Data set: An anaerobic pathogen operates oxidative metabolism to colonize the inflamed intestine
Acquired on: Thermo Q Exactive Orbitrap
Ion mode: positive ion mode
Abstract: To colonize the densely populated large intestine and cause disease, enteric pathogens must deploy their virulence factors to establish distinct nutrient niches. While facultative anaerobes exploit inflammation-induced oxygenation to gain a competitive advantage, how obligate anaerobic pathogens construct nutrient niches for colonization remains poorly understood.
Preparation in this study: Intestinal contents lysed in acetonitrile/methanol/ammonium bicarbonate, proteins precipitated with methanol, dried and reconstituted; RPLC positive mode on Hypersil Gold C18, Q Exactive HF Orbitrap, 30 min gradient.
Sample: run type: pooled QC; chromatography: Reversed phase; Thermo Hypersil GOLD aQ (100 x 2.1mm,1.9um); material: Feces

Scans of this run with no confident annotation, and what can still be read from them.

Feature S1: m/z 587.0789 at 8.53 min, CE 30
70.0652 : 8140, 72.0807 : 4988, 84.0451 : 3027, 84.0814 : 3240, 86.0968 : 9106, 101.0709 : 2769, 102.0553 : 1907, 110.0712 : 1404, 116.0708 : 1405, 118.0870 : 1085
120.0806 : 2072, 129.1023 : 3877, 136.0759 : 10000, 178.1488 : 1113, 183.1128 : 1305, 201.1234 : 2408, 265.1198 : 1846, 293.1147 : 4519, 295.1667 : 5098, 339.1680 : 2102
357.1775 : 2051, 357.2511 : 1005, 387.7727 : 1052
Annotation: Low-mass fragments fit 136.0759 C8H10NO+, 129.1023 C6H13N2O+, 120.0806 C8H10N+, 116.0708 C5H10NO2+, 110.0712 C5H8N3+, 102.0553 C4H8NO2+, 101.0709 C4H9N2O+, 86.0968 C5H12N+, 84.0814 C5H10N+, 72.0807 C4H10N+, 70.0652 C4H8N+. Possible markers: 136.0759 (tyrosine immonium), 120.0806 (phenylalanine immonium), 86.0968 (leucine or isoleucine immonium). Formula: undetermined. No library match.

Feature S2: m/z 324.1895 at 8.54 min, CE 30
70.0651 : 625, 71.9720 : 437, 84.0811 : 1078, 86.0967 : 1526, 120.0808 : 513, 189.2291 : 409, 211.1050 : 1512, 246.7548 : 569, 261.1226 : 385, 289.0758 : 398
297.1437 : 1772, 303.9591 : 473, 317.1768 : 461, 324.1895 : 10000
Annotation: Ion C14H27N3NaO4+, likely [M+Na]+ of C14H27N3O4; structure open. This ion alone may not settle the call. Confidence 0.92. The spectrum may be mixed.
Assigned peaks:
- 324.1895: precursor
- 211.1050: C8H16N2NaO3+ (loss of C6H11NO)
- 120.0808: C8H10N+
- 86.0967: C5H12N+
- 84.0811: C5H10N+
- 70.0651: C4H8N+

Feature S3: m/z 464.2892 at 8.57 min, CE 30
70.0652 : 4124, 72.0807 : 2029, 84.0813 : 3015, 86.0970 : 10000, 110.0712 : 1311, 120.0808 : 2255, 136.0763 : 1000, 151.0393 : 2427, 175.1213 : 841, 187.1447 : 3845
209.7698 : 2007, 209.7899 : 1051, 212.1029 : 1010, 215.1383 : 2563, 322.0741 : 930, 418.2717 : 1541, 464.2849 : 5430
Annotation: Low-mass fragments fit 136.0763 C8H10NO+, 120.0808 C8H10N+, 110.0712 C5H8N3+, 86.0970 C5H12N+, 84.0813 C5H10N+, 72.0807 C4H10N+, 70.0652 C4H8N+. Possible markers: 120.0808 (phenylalanine immonium), 86.0970 (leucine or isoleucine immonium), 84.0813 (lysine or pipecolate immonium). Formula: undetermined. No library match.

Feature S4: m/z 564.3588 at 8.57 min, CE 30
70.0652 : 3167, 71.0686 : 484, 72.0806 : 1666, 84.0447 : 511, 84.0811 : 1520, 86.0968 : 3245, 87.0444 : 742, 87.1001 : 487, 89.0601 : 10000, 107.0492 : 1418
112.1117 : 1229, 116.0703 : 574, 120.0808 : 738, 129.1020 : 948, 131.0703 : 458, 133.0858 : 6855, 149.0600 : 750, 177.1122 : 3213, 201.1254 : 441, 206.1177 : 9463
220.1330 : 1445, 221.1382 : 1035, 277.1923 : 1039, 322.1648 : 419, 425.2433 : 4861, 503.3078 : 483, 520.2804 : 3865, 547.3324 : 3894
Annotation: Tentative composition C24H54NO13+. Likely class: Organooxygen compounds. Confidence 0.77.
Assigned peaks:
- 547.3324: C24H51O13+ (loss of NH3)
- 503.3078: C22H47O12+ (loss of C2H7NO)
- 221.1382: C10H21O5+
- 220.1330: C13H18NO2+
- 206.1177: C12H16NO2+
- 177.1122: C8H17O4+
- 149.0600: C9H9O2+
- 133.0858: C6H13O3+
- 131.0703: C6H11O3+
- 107.0492: C7H7O+
- 89.0601: C4H9O2+
- 87.0444: C4H7O2+

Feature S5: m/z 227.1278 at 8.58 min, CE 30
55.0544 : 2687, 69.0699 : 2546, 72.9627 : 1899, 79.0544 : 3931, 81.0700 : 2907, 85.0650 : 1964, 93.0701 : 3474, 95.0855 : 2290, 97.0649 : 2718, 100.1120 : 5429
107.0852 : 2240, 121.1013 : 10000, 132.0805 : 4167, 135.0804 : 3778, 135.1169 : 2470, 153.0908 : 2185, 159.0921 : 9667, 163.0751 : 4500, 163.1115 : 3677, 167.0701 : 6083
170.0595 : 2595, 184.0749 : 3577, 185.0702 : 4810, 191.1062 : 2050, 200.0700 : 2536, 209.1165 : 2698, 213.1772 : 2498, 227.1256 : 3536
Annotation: Losses from the precursor: H2O to 209.1165, CH2O2 + H2O to 163.1115, C5H8O4 to 95.0855, C6H10O4 to 81.0700. Low-mass fragments fit 163.1115 C11H15O+, 159.0921 C10H11N2+, 135.1169 C10H15+, 135.0804 C9H11O+, 132.0805 C9H10N+, 121.1013 C9H13+, 107.0852 C8H11+, 97.0649 C6H9O+, 95.0855 C7H11+, 93.0701 C7H9+, 85.0650 C5H9O+, 81.0700 C6H9+, 79.0544 C6H7+, 69.0699 C5H9+, 55.0544 C4H7+. Possible markers: 159.0921 (tryptophan immonium). Formula: undetermined. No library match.

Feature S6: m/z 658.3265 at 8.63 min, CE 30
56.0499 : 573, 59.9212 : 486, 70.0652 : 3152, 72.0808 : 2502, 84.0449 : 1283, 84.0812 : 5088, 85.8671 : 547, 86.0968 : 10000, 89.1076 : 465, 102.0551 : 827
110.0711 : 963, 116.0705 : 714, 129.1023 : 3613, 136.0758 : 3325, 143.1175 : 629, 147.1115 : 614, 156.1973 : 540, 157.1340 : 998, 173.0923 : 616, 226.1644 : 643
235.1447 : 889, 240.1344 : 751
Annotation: Low-mass fragments fit 173.0923 C7H13N2O3+, 157.1340 C8H17N2O+, 136.0758 C8H10NO+, 129.1023 C6H13N2O+, 116.0705 C5H10NO2+, 110.0711 C5H8N3+, 102.0551 C4H8NO2+, 86.0968 C5H12N+, 84.0812 C5H10N+, 84.0449 C4H6NO+, 72.0808 C4H10N+, 70.0652 C4H8N+, 56.0499 C3H6N+. Possible markers: 136.0758 (tyrosine immonium), 86.0968 (leucine or isoleucine immonium), 84.0812 (lysine or pipecolate immonium). Formula: undetermined. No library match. The spectrum may be mixed.

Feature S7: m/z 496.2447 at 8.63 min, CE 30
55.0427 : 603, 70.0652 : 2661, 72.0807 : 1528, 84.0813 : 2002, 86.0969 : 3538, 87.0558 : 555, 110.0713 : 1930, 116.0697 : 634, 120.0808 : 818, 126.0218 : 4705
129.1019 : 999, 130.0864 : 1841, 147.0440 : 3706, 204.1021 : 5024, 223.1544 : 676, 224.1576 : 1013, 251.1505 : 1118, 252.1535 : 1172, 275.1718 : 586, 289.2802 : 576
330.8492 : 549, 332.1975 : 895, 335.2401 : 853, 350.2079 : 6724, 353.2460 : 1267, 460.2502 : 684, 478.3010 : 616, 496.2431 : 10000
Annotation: Low-mass fragments fit 130.0864 C6H12NO2+, 129.1019 C6H13N2O+, 120.0808 C8H10N+, 110.0713 C5H8N3+, 87.0558 C3H7N2O+, 86.0969 C5H12N+, 84.0813 C5H10N+, 72.0807 C4H10N+, 70.0652 C4H8N+. Possible markers: 110.0713 (histidine immonium), 86.0969 (leucine or isoleucine immonium), 84.0813 (lysine or pipecolate immonium). Formula: undetermined. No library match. The spectrum may be mixed.

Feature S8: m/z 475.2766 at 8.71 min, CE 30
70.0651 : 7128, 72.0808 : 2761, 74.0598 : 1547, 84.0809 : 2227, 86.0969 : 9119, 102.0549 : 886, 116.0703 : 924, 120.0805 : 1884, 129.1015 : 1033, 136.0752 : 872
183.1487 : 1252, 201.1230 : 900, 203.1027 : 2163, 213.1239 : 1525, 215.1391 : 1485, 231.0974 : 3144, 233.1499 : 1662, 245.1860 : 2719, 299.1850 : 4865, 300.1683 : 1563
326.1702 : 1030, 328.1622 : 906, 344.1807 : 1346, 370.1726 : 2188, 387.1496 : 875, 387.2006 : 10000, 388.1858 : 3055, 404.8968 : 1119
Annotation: Tentative composition C21H39N4O8+. Confidence 0.59. The spectrum may be mixed.
Assigned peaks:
- 370.1726: C17H26N2O7+•
- 300.1683: C14H24N2O5+•
- 299.1850: C16H27O5+ (loss of C5H12N4O3)
- 245.1860: C12H25N2O3+
- 233.1499: C10H21N2O4+
- 231.0974: C9H15N2O5+
- 215.1391: C10H19N2O3+
- 213.1239: C10H17N2O3+
- 203.1027: C8H15N2O4+
- 201.1230: C9H17N2O3+
- 183.1487: C10H19N2O+
- 136.0752: C8H10NO+
- 129.1015: C6H13N2O+
- 120.0805: C8H10N+
- 116.0703: C5H10NO2+
- 102.0549: C4H8NO2+
- 86.0969: C5H12N+
- 84.0809: C5H10N+
- 74.0598: C3H8NO+
- 72.0808: C4H10N+
- 70.0651: C4H8N+

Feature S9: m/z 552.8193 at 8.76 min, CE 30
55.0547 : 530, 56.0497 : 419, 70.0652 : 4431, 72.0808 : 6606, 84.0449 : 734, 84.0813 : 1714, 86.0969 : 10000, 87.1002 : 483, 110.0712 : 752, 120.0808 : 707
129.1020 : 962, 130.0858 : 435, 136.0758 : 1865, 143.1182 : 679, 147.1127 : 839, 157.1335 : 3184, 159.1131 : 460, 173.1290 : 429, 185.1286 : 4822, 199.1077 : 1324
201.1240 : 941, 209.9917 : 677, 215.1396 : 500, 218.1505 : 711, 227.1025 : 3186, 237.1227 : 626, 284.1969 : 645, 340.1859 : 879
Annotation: Low-mass fragments fit 157.1335 C8H17N2O+, 147.1127 C6H15N2O2+, 143.1182 C7H15N2O+, 136.0758 C8H10NO+, 129.1020 C6H13N2O+, 120.0808 C8H10N+, 110.0712 C5H8N3+, 86.0969 C5H12N+, 84.0813 C5H10N+, 84.0449 C4H6NO+, 72.0808 C4H10N+, 70.0652 C4H8N+, 55.0547 C4H7+. Possible markers: 136.0758 (tyrosine immonium), 86.0969 (leucine or isoleucine immonium), 84.0813 (lysine or pipecolate immonium). Formula: undetermined. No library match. The spectrum may be mixed.

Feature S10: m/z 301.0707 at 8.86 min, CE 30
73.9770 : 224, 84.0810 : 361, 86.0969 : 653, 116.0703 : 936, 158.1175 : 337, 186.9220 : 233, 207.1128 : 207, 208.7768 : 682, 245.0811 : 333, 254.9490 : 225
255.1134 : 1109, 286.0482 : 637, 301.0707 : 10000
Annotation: Low-mass fragments fit 116.0703 C5H10NO2+, 86.0969 C5H12N+, 84.0810 C5H10N+. Possible markers: 86.0969 (leucine or isoleucine immonium), 84.0810 (lysine or pipecolate immonium). Formula: undetermined. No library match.

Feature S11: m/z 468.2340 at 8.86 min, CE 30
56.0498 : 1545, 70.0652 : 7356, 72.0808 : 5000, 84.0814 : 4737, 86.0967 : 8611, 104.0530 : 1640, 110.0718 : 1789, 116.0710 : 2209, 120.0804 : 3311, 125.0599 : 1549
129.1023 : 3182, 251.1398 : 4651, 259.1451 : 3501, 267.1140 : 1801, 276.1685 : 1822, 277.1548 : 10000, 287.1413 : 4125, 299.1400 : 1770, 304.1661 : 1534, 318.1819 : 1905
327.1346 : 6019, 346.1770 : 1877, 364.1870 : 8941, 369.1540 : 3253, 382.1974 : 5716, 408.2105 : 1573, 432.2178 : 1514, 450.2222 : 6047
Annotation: Tentative formulas, best first: C22H34N3O8+ (85% of fragment height). Top candidate: [M+H]+ of C22H33N3O8. Assuming C22H34N3O8+: assigned ions: 382.1974 C18H28N3O6+, 369.1540 C18H25O8+, 364.1870 C18H26N3O5+, 346.1770 C18H24N3O4+, 318.1819 C17H24N3O3+, 304.1661 C16H22N3O3+, 277.1548 C15H21N2O3+, 259.1451 C15H19N2O2+, 251.1398 C13H19N2O3+, 129.1023 C6H13N2O+, 125.0599 C7H9O2+, 120.0804 C8H10N+, 116.0710 C5H10NO2+, 110.0718 C5H8N3+, 86.0967 C5H12N+, 84.0814 C5H10N+, 72.0808 C4H10N+, 70.0652 C4H8N+, 56.0498 C3H6N+. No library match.

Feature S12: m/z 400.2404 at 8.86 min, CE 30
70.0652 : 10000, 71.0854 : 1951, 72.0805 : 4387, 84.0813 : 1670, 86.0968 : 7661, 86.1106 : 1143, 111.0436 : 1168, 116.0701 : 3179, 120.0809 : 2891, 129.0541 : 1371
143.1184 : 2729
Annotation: Reads as multiply charged ion. This ion alone may not settle the call. Confidence 0.90.

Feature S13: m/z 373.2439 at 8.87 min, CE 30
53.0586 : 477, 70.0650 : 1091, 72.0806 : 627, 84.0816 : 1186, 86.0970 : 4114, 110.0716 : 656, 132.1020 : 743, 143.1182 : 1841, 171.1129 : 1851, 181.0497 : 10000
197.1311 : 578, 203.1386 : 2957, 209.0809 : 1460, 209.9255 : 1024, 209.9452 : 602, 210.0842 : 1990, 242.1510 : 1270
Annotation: Ion C17H33N4O5+, likely [M+H]+ of C17H32N4O5; structure open. Likely class: Polypeptides. A better scan would help confirm this. Confidence 0.85. The spectrum may be mixed.
Candidates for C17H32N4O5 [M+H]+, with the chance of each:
- 8% CCC(C)C(NC(=O)C(C)NC(=O)C(N)C(C)C)C(=O)NC(C)C(=O)O
- 5% CCC(C)C(NC(=O)C(NC(=O)C(C)N)C(C)C)C(=O)NC(C)C(=O)O
- 4% CCC(C)C(NC(=O)CN)C(=O)NC(CC(C)C)C(=O)NC(C)C(=O)O
- 83% something else
Assigned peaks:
- 242.1510: C11H20N3O3+ (loss of C6H13NO2)
- 203.1386: C9H19N2O3+ (loss of C8H14N2O2)
- 181.0497: C9H9O4+ (loss of C8H24N4O)
- 171.1129: C8H15N2O2+
- 143.1182: C7H15N2O+
- 132.1020: C6H14NO2+
- 110.0716: C5H8N3+
- 86.0970: C5H12N+
- 84.0816: C5H10N+
- 72.0806: C4H10N+
- 70.0650: C4H8N+

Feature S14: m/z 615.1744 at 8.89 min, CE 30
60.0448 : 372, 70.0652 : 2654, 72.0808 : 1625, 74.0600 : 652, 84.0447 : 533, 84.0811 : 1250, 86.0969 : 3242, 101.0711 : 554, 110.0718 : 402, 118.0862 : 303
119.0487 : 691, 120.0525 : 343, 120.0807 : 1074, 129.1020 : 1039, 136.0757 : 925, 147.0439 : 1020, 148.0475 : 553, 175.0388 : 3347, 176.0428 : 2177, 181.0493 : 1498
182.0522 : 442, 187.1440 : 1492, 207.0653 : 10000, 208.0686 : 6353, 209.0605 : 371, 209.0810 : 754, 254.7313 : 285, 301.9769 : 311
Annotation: Ion formula C26H32NO16+; adduct and structure open. The selected precursor is its M+1 isotope peak. Confidence 0.92.

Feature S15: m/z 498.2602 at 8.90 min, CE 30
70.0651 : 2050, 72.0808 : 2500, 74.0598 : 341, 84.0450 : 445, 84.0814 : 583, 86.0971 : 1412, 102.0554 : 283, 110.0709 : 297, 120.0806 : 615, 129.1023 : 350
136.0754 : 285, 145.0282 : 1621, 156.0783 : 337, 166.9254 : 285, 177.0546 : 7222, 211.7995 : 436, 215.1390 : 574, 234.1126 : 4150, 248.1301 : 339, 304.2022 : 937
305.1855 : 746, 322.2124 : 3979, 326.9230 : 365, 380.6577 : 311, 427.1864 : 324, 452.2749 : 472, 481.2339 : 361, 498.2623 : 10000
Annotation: Tentatively COc1cc(C=CC(=O)NCCCCN(CCCN)C(=O)C=Cc2ccc(O)c(OC)c2)ccc1O or a related isomer (C27H35N3O6, [M+H]+). Confidence 0.51.
Candidates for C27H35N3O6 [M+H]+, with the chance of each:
- 12% Di-feruloyl-spermidine, COc1cc(C=CC(=O)NCCCCNCCCNC(=O)C=Cc2ccc(O)c(OC)c2)ccc1O
- 5% COc1cc(C=CC(=O)NCCCN(CCCCN)C(=O)C=Cc2ccc(O)c(OC)c2)ccc1O
- 4% COc1cc(C=CC(=O)NCCCCN(CCCN)C(=O)C=Cc2ccc(O)c(OC)c2)ccc1O
- 79% something else
Assigned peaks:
- 498.2623: precursor
- 481.2339: C27H33N2O6+ (loss of NH3)
- 427.1864: C23H27N2O6+ (loss of C4H9N)
- 322.2124: C17H28N3O3+ (loss of C10H8O3)
- 305.1855: C17H25N2O3+ (loss of C10H11NO3)
- 304.2022: C17H26N3O2+ (loss of C10H10O4)
- 234.1126: C13H16NO3+
- 215.1390: C10H19N2O3+
- 177.0546: C10H9O3+
- 145.0282: C9H5O2+
- 129.1023: C6H13N2O+
- 120.0806: C8H10N+
- 110.0709: C5H8N3+
- 86.0971: C5H12N+
- 84.0814: C5H10N+
- 84.0450: C4H6NO+
- 74.0598: C3H8NO+
- 72.0808: C4H10N+
- 70.0651: C4H8N+

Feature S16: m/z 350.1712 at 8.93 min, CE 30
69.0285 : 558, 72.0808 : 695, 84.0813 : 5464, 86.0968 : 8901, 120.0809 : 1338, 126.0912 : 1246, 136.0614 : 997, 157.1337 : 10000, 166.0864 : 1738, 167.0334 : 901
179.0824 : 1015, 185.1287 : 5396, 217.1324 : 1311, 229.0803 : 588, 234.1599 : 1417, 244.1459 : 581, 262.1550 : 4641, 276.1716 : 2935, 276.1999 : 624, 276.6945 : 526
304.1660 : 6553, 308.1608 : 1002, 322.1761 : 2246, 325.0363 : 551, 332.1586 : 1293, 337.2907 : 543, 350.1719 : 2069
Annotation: Tentative composition C17H24N3O5+. Confidence 0.65. The spectrum may be mixed.
Assigned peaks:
- 350.1719: precursor
- 322.1761: C16H24N3O4+ (loss of CO)
- 308.1608: C15H22N3O4+ (loss of C2H2O)
- 304.1660: C16H22N3O3+ (loss of CH2O2)
- 276.1716: C15H22N3O2+ (loss of C2H2O3)
- 262.1550: C14H20N3O2+ (loss of C3H4O3)
- 234.1599: C13H20N3O+ (loss of C4H4O4)
- 185.1287: C9H17N2O2+ (loss of C8H7NO3)
- 179.0824: C9H11N2O2+ (loss of C8H13NO3)
- 167.0334: C8H7O4+ (loss of C9H17N3O)
- 166.0864: C9H12NO2+ (loss of C8H12N2O3)
- 157.1337: C8H17N2O+ (loss of C9H7NO4)
- 136.0614: C4H10NO4+
- 126.0912: C7H12NO+
- 120.0809: C8H10N+
- 86.0968: C5H12N+
- 84.0813: C5H10N+
- 72.0808: C4H10N+

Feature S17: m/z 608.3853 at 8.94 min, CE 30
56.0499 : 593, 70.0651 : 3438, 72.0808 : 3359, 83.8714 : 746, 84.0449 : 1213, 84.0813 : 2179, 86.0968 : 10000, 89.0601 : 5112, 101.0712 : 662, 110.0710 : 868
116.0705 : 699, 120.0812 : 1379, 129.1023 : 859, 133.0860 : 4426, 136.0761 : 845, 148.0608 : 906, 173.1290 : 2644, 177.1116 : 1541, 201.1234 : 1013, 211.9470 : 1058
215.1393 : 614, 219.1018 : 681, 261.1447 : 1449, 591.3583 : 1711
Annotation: Tentative composition C26H58NO14+. Confidence 0.78.
Assigned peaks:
- 591.3583: C26H55O14+ (loss of NH3)
- 219.1018: C13H15O3+
- 177.1116: C8H17O4+
- 133.0860: C6H13O3+
- 89.0601: C4H9O2+

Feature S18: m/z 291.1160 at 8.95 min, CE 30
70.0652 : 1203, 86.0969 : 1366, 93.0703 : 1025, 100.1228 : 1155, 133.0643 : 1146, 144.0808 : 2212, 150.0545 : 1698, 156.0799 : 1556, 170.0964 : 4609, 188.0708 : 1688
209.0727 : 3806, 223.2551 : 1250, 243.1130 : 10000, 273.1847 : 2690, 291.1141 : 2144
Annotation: Ion C15H19N2O2S+, likely [M+H]+ of C15H18N2O2S; structure open. A better scan would help confirm this. Confidence 0.86.
Candidates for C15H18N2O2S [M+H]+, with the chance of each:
- 15% CSCCC1NC(C(=O)O)Cc2c1[nH]c1ccccc21 (in silico)
- 85% something else
Assigned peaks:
- 291.1141: precursor
- 243.1130: C14H15N2O2+ (loss of CH4S)
- 188.0708: C11H10NO2+ (loss of C4H9NS)
- 170.0964: C12H12N+ (loss of C3H7NO2S)
- 150.0545: C8H8NO2+ (loss of C7H11NS)
- 144.0808: C10H10N+ (loss of C5H9NO2S)
- 133.0643: C9H9O+ (loss of C6H10N2OS)
- 93.0703: C7H9+ (loss of C8H10N2O2S)
- 86.0969: C5H12N+
- 70.0652: C4H8N+

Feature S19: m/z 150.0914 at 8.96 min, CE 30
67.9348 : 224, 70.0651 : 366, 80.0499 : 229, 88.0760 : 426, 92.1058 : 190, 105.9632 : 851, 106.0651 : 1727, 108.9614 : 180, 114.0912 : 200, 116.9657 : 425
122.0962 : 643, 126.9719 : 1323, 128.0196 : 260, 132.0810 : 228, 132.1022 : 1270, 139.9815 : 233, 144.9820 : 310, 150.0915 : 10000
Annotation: Tentative composition C9H12NO+.
